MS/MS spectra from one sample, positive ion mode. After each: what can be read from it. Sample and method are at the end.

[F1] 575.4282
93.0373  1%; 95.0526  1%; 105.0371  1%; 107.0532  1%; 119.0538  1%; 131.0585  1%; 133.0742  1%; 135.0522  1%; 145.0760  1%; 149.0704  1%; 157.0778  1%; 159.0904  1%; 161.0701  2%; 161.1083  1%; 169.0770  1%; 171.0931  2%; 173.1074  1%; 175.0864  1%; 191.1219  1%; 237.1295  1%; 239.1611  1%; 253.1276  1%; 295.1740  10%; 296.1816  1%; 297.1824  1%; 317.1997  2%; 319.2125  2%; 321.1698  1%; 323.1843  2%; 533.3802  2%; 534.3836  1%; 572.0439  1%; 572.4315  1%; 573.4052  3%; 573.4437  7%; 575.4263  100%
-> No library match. No formula scored well. Precursor loses C3H6 to 533.3802. By mass alone: 173.1074 C11H13N2+, 145.0760 C9H9N2+. Observed at 9.7 min.

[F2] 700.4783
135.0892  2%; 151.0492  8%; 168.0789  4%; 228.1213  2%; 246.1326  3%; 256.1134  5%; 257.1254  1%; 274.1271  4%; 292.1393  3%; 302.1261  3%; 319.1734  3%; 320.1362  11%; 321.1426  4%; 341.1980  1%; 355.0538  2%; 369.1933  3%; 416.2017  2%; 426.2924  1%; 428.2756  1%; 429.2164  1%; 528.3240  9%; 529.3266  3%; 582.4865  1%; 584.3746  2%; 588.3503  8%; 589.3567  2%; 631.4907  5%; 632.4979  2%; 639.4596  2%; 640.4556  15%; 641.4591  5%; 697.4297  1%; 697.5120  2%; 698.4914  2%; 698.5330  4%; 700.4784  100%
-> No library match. No formula scored well. Precursor loses C2H4O2 to 640.4556. Observed at 9.5 min.

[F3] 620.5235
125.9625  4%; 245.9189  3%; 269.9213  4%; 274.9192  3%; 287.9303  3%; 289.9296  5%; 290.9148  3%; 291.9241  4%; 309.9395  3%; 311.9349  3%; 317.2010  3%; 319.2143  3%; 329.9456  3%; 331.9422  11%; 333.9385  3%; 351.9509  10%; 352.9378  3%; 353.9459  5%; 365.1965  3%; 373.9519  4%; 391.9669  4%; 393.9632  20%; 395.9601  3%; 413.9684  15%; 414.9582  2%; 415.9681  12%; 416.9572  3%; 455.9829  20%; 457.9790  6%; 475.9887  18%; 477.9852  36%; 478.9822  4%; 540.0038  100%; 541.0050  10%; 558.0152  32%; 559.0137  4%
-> Reads as inorganic or metal-containing ion. (p = 0.80). Observed at 9.8 min.

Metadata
Sample origin: Sarcophyton glaucum
Mass spectrometer: maXis
Study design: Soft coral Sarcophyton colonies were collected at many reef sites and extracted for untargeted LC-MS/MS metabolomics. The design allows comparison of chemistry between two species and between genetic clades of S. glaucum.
Extract: dichloromethane-methanol (1:1)
Latitude and longitude as deposited: 7.18 N, 134.36 E
Genotype: clade F
Material: soft coral tissue, dried
Method: C18 reverse phase, ESI positive, maXis
Title: Sarcophyton coral samples from Palau
